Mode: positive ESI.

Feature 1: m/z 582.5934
1. 282.2793 (999) (C18H36NO+)
2. 281.2953 (366) (C18H37N2+)
3. 299.3059 (260) (C18H39N2O+)
4. 537.5354 (213) (C34H69N2O2+ (loss of C2H7N))
Ion C36H76N3O2+, likely [M+NH4]+ of C36H72N2O2; structure open. RT = 11.2 min.
Ranked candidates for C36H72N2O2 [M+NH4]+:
0.61 N-[2-(hexadecanoylamino)ethyl]octadecanamide, CCCCCCCCCCCCCCCCCC(=O)NCCNC(=O)CCCCCCCCCCCCCCC
0.39 not listed

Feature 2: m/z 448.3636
1. 123.1169 (999) (C9H15+)
2. 107.0856 (945) (C8H11+)
3. 85.0650 (531) (C5H9O+)
4. 171.1381 (395) (C10H19O2+)
5. 166.1229 (387) (C10H16NO+)
6. 149.0965 (316)
7. 199.1331 (305) (C11H19O3+)
8. 151.1118 (242)
9. 81.0702 (192) (C6H9+)
10. 93.0701 (183) (C7H9+)
11. 95.0855 (182) (C7H11+)
12. 167.1064 (180)
13. 109.1015 (178) (C8H13+)
14. 169.1231 (160) (C10H17O2+)
15. 133.1011 (157)
16. 129.0180 (146) (C5H5O4+)
17. 121.1013 (129)
18. 157.0135 (123)
19. 105.0700 (108) (C8H9+)
20. 125.0963 (108)
21. 95.0493 (95) (C6H7O+)
22. 131.0855 (95)
23. 109.0648 (93) (C7H9O+)
24. 185.0807 (90) (C9H13O4+)
25. 148.1121 (82)
26. 267.1962 (74)
27. 123.0807 (68)
28. 147.1167 (67)
Composition C24H50NO6+; not identified further. This scan alone may not settle the call. RT = 11.2 min

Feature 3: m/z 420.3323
1. 199.1329 (999) (C11H19O3+)
2. 183.1381 (175) (C11H19O2+)
3. 327.2532 (162) (C19H35O4+ (loss of C3H11NO2))
4. 103.0754 (141) (C5H11O2+)
5. 259.1906 (81) (C14H27O4+)
6. 109.1012 (79) (C8H13+)
7. 127.1118 (58) (C8H15O+)
8. 129.1274 (45) (C8H17O+)
9. 111.1169 (40)
10. 277.2011 (32)
11. 283.2270 (30)
12. 275.1854 (28)
[M+NH4]+ of C22H42O6; a weak lead is Bis(2-butoxyethyl) decanedioate, CCCCOCCOC(=O)CCCCCCCCC(=O)OCCOCCCC or something close to it. RT = 11.1 min

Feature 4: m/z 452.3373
1. 149.0235 (999) (C8H5O3+)
2. 89.0598 (723)
3. 133.0862 (722)
4. 239.1485 (500)
5. 107.0856 (396) (C8H11+)
6. 151.1124 (395)
7. 103.0390 (386) (C4H7O3+)
8. 95.0855 (373) (C7H11+)
9. 85.0649 (364) (C5H9O+)
10. 227.2008 (336) (C14H27O2+)
11. 133.1012 (329)
12. 93.0699 (320) (C7H9+)
13. 121.1014 (319)
14. 149.0963 (318)
15. 265.1794 (311) (C16H25O3+)
16. 167.1066 (298)
17. 125.0963 (276)
18. 137.0962 (258)
19. 253.1273 (257)
20. 119.0857 (250) (C9H11+)
21. 87.0443 (238) (C4H7O2+)
22. 123.0804 (217)
23. 101.0597 (215) (C5H9O2+)
24. 183.1014 (214) (C10H15O3+)
25. 109.0651 (203) (C7H9O+)
26. 135.1174 (201) (C10H15+)
27. 191.1431 (200) (C13H19O+)
28. 105.0697 (198) (C8H9+)
Best ion formula, uncertain: C26H46NO5+. RT = 11.0 min

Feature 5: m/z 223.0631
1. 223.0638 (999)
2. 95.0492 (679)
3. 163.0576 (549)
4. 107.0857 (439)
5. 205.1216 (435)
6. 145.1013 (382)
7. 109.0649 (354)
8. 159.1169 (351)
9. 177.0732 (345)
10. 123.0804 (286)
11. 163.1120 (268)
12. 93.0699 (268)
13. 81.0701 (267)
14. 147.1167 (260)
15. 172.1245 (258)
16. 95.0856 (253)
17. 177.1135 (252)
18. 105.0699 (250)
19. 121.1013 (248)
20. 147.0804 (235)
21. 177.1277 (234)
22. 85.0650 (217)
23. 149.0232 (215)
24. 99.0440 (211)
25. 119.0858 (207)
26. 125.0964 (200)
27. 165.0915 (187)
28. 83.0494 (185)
By mass alone: 119.0858 C9H11+, 109.0649 C7H9O+, 107.0857 C8H11+, 105.0699 C8H9+, 99.0440 C5H7O2+, 95.0856 C7H11+, 95.0492 C6H7O+, 93.0699 C7H9+, 85.0650 C5H9O+, 83.0494 C5H7O+, 81.0701 C6H9+. No confident formula. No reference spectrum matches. RT = 11.3 min

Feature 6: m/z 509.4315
1. 149.0962 (999)
2. 166.1227 (966) (C10H16NO+)
3. 167.1068 (945)
4. 85.0649 (814) (C5H9O+)
5. 121.1012 (388)
6. 428.3524 (379) (C28H46NO2+ (loss of C2H11NO2))
7. 107.0857 (279) (C8H11+)
8. 148.1120 (276) (C10H14N+)
9. 95.0856 (224) (C7H11+)
10. 131.0857 (198)
11. 125.0963 (188)
12. 81.0701 (177) (C6H9+)
13. 280.2635 (169) (C18H34NO+)
14. 109.0649 (162) (C7H9O+)
15. 139.1122 (146) (C9H15O+)
16. 123.0805 (131)
17. 93.0700 (124) (C7H9+)
18. 263.2376 (113) (C18H31O+)
19. 111.0804 (110) (C7H11O+)
20. 133.1014 (110)
21. 151.1120 (108)
22. 446.3625 (107) (C28H48NO3+ (loss of C2H9NO))
23. 109.1013 (104) (C8H13+)
24. 105.0698 (93) (C8H9+)
25. 185.1171 (86) (C10H17O3+)
26. 95.0492 (85) (C6H7O+)
27. 119.0856 (83) (C9H11+)
28. 207.1383 (79) (C13H19O2+)
Best ion formula, uncertain: C30H57N2O4+. RT = 11.1 min

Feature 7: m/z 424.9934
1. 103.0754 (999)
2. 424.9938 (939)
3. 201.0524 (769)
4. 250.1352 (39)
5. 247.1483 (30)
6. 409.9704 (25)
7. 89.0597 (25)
By mass alone: 103.0754 C5H11O2+. Tentative formulas, best first: C15H14KO10S+, score 0.12. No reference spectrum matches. RT = 11.2 min

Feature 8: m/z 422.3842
1. 195.1228 (999) (C8H19O5+)
2. 277.2164 (822)
3. 127.1118 (777) (C8H15O+)
4. 89.0598 (619)
5. 309.2427 (545)
6. 255.2317 (403)
7. 133.0860 (331)
8. 294.2428 (279)
9. 95.0856 (256) (C7H11+)
10. 422.3800 (239) (C23H52NO5+ (precursor))
11. 97.1012 (169) (C7H13+)
12. 377.3268 (167) (C21H45O5+ (loss of C2H7N))
13. 259.2053 (154)
14. 217.1951 (148) (C16H25+)
15. 140.1071 (147)
16. 85.1012 (145) (C6H13+)
17. 107.0856 (145) (C8H11+)
18. 133.1012 (140)
19. 93.0699 (139) (C7H9+)
20. 81.0701 (137) (C6H9+)
21. 121.1013 (135)
22. 109.1012 (127) (C8H13+)
23. 158.1176 (126) (C8H16NO2+)
24. 135.1169 (120) (C10H15+)
25. 119.0855 (118) (C9H11+)
26. 147.1170 (118)
27. 135.0805 (100)
28. 105.0700 (97) (C8H9+)
Ion C23H52NO5+, likely [M+NH4]+ of C23H48O5; structure open. RT = 11.1 min.
Ranked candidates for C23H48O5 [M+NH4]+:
0.27 2-[2-[2-(2-pentadecoxyethoxy)ethoxy]ethoxy]ethanol, CCCCCCCCCCCCCCCOCCOCCOCCOCCO
0.73 not listed

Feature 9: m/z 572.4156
1. 169.1225 (999) (C10H17O2+)
2. 319.2271 (897)
3. 173.1326 (855) (C13H17+)
4. 85.0649 (782) (C5H9O+)
5. 111.0805 (677) (C7H11O+)
6. 301.2165 (584) (C20H29O2+)
7. 133.1013 (537)
8. 99.0441 (502) (C5H7O2+)
9. 95.0855 (476) (C7H11+)
10. 293.2109 (467) (C18H29O3+)
11. 167.1067 (420)
12. 283.2057 (417) (C20H27O+)
13. 151.1117 (405)
14. 337.2380 (404) (C20H33O4+)
15. 93.0699 (403) (C7H9+)
16. 107.0857 (387) (C8H11+)
17. 121.1012 (345)
18. 125.0960 (337)
19. 109.0648 (326) (C7H9O+)
20. 119.0855 (316) (C9H11+)
21. 145.1012 (313)
22. 225.1647 (312) (C17H21+)
23. 159.1171 (307) (C12H15+)
24. 123.0805 (272)
25. 149.0962 (265)
26. 141.0911 (262) (C8H13O2+)
27. 135.1167 (257) (C10H15+)
28. 81.0701 (243) (C6H9+)
Best ion formula, uncertain: C31H58NO8+. Another ion of the same compound would help confirm this. RT = 11.0 min

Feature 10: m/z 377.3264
1. 89.0599 (999)
2. 195.1230 (549) (C8H19O5+)
3. 133.0860 (476)
4. 85.1014 (331) (C6H13+)
5. 151.1116 (78)
6. 177.1125 (77)
7. 103.0754 (66) (C5H11O2+)
8. 151.0979 (65)
9. 85.0649 (57) (C5H9O+)
10. 107.0704 (55) (C4H11O3+)
11. 107.0857 (52) (C8H11+)
12. 362.1917 (49)
13. 81.0701 (43) (C6H9+)
14. 119.0858 (42) (C9H11+)
15. 93.0700 (41) (C7H9+)
16. 83.0859 (40) (C6H11+)
17. 99.1170 (40) (C7H15+)
18. 95.0856 (39)
19. 97.1012 (39)
20. 87.0442 (38)
21. 109.0648 (38)
22. 109.1014 (38)
23. 125.0962 (33)
24. 87.0805 (33)
25. 111.1168 (33)
26. 95.0493 (32)
27. 159.1171 (28)
28. 105.0699 (27)
[M+H]+ of C21H44O5; a weak lead is 2-[2-[2-(2-tridecoxyethoxy)ethoxy]ethoxy]ethanol, CCCCCCCCCCCCCOCCOCCOCCOCCO or something close to it. Class: Organooxygen compounds. RT = 11.1 min.
Ranked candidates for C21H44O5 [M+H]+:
0.60 2-[2-[2-(2-tridecoxyethoxy)ethoxy]ethoxy]ethanol, CCCCCCCCCCCCCOCCOCCOCCOCCO
0.40 not listed

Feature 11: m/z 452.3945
1. 149.0236 (999)
2. 89.0598 (499)
3. 133.0861 (379)
4. 239.1488 (292) (C10H23O6+)
5. 407.3372 (291) (C22H47O6+ (loss of C2H7N))
6. 107.0856 (259) (C8H11+)
7. 95.0856 (246) (C7H11+)
8. 109.1014 (239) (C8H13+)
9. 85.0650 (226) (C5H9O+)
10. 93.0700 (191) (C7H9+)
11. 81.0702 (189) (C6H9+)
12. 151.1118 (181)
13. 167.1071 (172)
14. 125.0965 (166)
15. 133.1011 (164)
16. 121.1013 (162)
17. 147.1170 (152)
18. 137.0962 (150)
19. 111.0806 (148) (C7H11O+)
20. 159.1175 (147) (C12H15+)
21. 109.0652 (134) (C7H9O+)
22. 149.0962 (125)
23. 153.0908 (124)
24. 167.0338 (118)
25. 105.0701 (118) (C8H9+)
26. 155.1071 (116) (C9H15O2+)
27. 131.0858 (115)
28. 111.1170 (113) (C8H15+)
Ion C24H54NO6+, likely [M+NH4]+ of C24H50O6; structure open. RT = 11.0 min.
Ranked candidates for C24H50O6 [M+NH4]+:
0.33 CCCCCCCCCCCCCCOCCOCCOCCOCCOCCO
0.67 not listed

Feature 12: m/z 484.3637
1. 229.1801 (999) (C13H25O3+)
2. 85.0650 (306) (C5H9O+)
3. 107.0857 (290) (C8H11+)
4. 154.1230 (272) (C9H16NO+)
5. 101.0597 (262) (C5H9O2+)
6. 121.1012 (252)
7. 167.1069 (248)
8. 95.0856 (248) (C7H11+)
9. 109.1014 (228) (C8H13+)
10. 151.1118 (204)
11. 125.0961 (200)
12. 93.0700 (198) (C7H9+)
13. 95.0491 (197) (C6H7O+)
14. 133.1014 (191)
15. 172.1330 (178) (C9H18NO2+)
16. 81.0700 (168) (C6H9+)
17. 111.0805 (155) (C7H11O+)
18. 159.1167 (146) (C12H15+)
19. 147.1169 (142)
20. 153.0907 (136)
21. 149.0961 (135)
22. 221.1532 (133) (C14H21O2+)
23. 109.0649 (133) (C7H9O+)
24. 119.0857 (133) (C9H11+)
25. 131.0854 (132)
26. 123.0804 (131)
27. 99.0439 (131) (C5H7O2+)
28. 161.1325 (129) (C12H17+)
Best ion formula, uncertain: C27H50NO6+. RT = 11.1 min

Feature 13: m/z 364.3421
1. 89.0598 (999)
2. 151.0966 (465)
3. 133.0860 (346)
4. 319.2848 (238) (C18H39O4+ (loss of C2H7N))
5. 252.0501 (238)
6. 85.1013 (215) (C6H13+)
7. 90.0630 (161)
8. 251.0469 (146)
9. 315.1963 (145)
10. 195.1225 (82)
11. 134.0893 (65)
12. 196.1268 (55)
13. 95.0859 (51) (C7H11+)
14. 107.0707 (48) (C4H11O3+)
15. 83.0861 (46) (C6H11+)
16. 187.1125 (44)
17. 257.2479 (39)
18. 364.3450 (37) (C20H46NO4+ (precursor))
19. 125.0965 (37)
20. 97.1015 (34)
21. 107.0858 (33)
22. 93.0702 (32)
23. 86.1048 (31)
24. 177.1131 (31)
25. 109.0649 (29)
26. 85.0651 (28)
27. 121.0656 (25)
28. 95.0492 (25)
[M+NH4]+ of C20H42O4; a weak lead is 2-[2-(2-tetradecoxyethoxy)ethoxy]ethanol, CCCCCCCCCCCCCCOCCOCCOCCO or something close to it. RT = 11.0 min.
Ranked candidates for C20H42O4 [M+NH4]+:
0.51 2-[2-(2-tetradecoxyethoxy)ethoxy]ethanol, CCCCCCCCCCCCCCOCCOCCOCCO
0.49 not listed

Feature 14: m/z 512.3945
1. 89.0599 (999)
2. 133.0860 (788)
3. 229.1798 (754) (C13H25O3+)
4. 107.0857 (518) (C8H11+)
5. 327.2020 (476)
6. 167.1072 (463)
7. 85.0649 (429) (C5H9O+)
8. 149.0961 (425)
9. 95.0856 (420) (C7H11+)
10. 125.0965 (415)
11. 111.0806 (376) (C7H11O+)
12. 121.1011 (361)
13. 151.1120 (354)
14. 133.1009 (351)
15. 93.0700 (345) (C7H9+)
16. 109.0649 (320) (C7H9O+)
17. 109.1012 (295) (C8H13+)
18. 81.0699 (292) (C6H9+)
19. 105.0700 (288) (C8H9+)
20. 95.0491 (256) (C6H7O+)
21. 169.1228 (243) (C10H17O2+)
22. 149.1329 (234) (C11H17+)
23. 99.0442 (234) (C5H7O2+)
24. 119.0858 (232) (C9H11+)
25. 123.0805 (228)
26. 135.1172 (221) (C10H15+)
27. 183.1020 (217) (C10H15O3+)
28. 161.1330 (212) (C12H17+)
Best ion formula, uncertain: C29H54NO6+. RT = 11.1 min

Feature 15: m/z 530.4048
1. 169.1226 (999) (C10H17O2+)
2. 85.0649 (869) (C5H9O+)
3. 207.1381 (659) (C13H19O2+)
4. 111.0805 (635) (C7H11O+)
5. 107.0855 (587) (C8H11+)
6. 251.1642 (575) (C15H23O3+)
7. 125.0961 (507)
8. 95.0857 (504) (C7H11+)
9. 167.1067 (481)
10. 151.1118 (456)
11. 133.1013 (412)
12. 121.1012 (382)
13. 109.0648 (373) (C7H9O+)
14. 149.1325 (371) (C11H17+)
15. 93.0700 (365) (C7H9+)
16. 149.0961 (333)
17. 121.0650 (316)
18. 277.2162 (308) (C18H29O2+)
19. 81.0702 (303) (C6H9+)
20. 159.1167 (294) (C12H15+)
21. 97.0648 (288) (C6H9O+)
22. 135.1168 (285) (C10H15+)
23. 105.0699 (276) (C8H9+)
24. 173.1326 (276) (C13H17+)
25. 259.2058 (275) (C18H27O+)
26. 123.0806 (274)
27. 119.0854 (272) (C9H11+)
28. 109.1011 (268) (C8H13+)
Best ion formula, uncertain: C29H56NO7+. Another ion of the same compound would help confirm this. RT = 11.1 min

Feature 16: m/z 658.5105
1. 89.0598 (999) (C4H9O2+)
2. 133.0860 (718)
3. 177.1123 (200) (C8H17O4+)
4. 459.2803 (167) (C20H43O11+)
5. 87.0442 (71) (C4H7O2+)
6. 221.1373 (37)
7. 131.0705 (28)
8. 283.1758 (27)
9. 107.0856 (23)
10. 167.1068 (23)
11. 371.2281 (21)
12. 85.0649 (20)
Ion C33H72NO11+, likely [M+NH4]+ of C33H68O11; structure open. Class: Organooxygen compounds. RT = 11.1 min.
Ranked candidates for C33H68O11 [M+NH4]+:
0.23 C13-Alcohol-10-ethoxylate, CCCCCCCCCCCCCOCCOCCOCCOCCOCCOCCOCCOCCOCCOCCO
0.20 CCCCCCCCCCCC(C)OCCOCCOCCOCCOCCOCCOCCOCCOCCOCCO
0.05 CC(C)CCCCCCCCCCOCCOCCOCCOCCOCCOCCOCCOCCOCCOCCO
0.52 not listed

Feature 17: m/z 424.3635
1. 89.0598 (999)
2. 133.0859 (546)
3. 407.3370 (225) (C22H47O6+ (loss of NH3))
4. 239.1490 (221) (C10H23O6+)
5. 85.1013 (163) (C6H13+)
6. 177.1122 (100)
7. 151.0966 (45)
8. 257.2476 (43)
9. 97.1012 (36)
10. 195.1228 (29)
11. 111.1169 (26)
12. 107.0703 (23)
13. 117.0911 (22)
14. 87.0442 (20)
[M+NH4]+ of C22H46O6; probably Laureth-5, CCCCCCCCCCCCOCCOCCOCCOCCOCCO or a near isomer. RT = 11.0 min.
Ranked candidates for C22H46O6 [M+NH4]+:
0.82 Laureth-5, CCCCCCCCCCCCOCCOCCOCCOCCOCCO
0.18 not listed

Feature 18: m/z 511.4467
1. 85.0649 (999) (C5H9O+)
2. 167.1068 (877)
3. 149.0962 (592)
4. 166.1228 (541) (C10H16NO+)
5. 121.1012 (459)
6. 139.1118 (229) (C9H15O+)
7. 282.2793 (192) (C18H36NO+)
8. 107.0856 (183) (C8H11+)
9. 430.3680 (145) (C28H48NO2+ (loss of C2H11NO2))
10. 448.3789 (138) (C28H50NO3+ (loss of C2H9NO))
11. 109.0648 (136) (C7H9O+)
12. 148.1121 (123) (C10H14N+)
13. 131.0856 (119)
14. 125.0961 (116)
15. 95.0855 (107) (C7H11+)
16. 93.0700 (68) (C7H9+)
17. 84.0810 (60) (C5H10N+)
18. 185.1173 (58) (C10H17O3+)
19. 81.0701 (51) (C6H9+)
20. 123.0805 (45)
21. 97.1012 (39)
22. 108.0810 (32)
23. 79.0544 (31)
24. 265.2530 (27)
25. 91.0541 (26)
26. 111.1172 (25)
Best ion formula, uncertain: C30H59N2O4+. RT = 11.3 min

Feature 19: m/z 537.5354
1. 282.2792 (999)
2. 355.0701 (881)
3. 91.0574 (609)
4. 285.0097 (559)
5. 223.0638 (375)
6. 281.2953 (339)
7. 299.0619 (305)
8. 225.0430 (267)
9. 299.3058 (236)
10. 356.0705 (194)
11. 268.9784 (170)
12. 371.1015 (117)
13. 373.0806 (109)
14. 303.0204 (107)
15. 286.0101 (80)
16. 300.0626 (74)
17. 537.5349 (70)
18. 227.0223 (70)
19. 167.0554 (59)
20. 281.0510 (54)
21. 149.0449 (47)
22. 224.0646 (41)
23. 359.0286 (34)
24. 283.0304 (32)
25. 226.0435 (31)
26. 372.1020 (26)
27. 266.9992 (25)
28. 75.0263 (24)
[M+H]+ of C34H68N2O2; a weak lead is N-[2-(hexadecanoylamino)ethyl]hexadecanamide, CCCCCCCCCCCCCCCC(=O)NCCNC(=O)CCCCCCCCCCCCCCC or something close to it. Some main peaks are unassigned, so the spectrum may be mixed. RT = 11.3 min

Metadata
Source given for the study: environmental samples
MS platform: Q Exactive
Preparation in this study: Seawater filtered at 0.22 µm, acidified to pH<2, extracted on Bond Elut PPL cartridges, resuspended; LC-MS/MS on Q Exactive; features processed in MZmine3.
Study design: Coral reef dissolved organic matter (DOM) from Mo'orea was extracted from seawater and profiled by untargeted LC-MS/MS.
Material: seawater DOM (PPL extract)
Setting: coral reef, Mo'orea
Method: Q Exactive LC-MS/MS, PPL extract
Study: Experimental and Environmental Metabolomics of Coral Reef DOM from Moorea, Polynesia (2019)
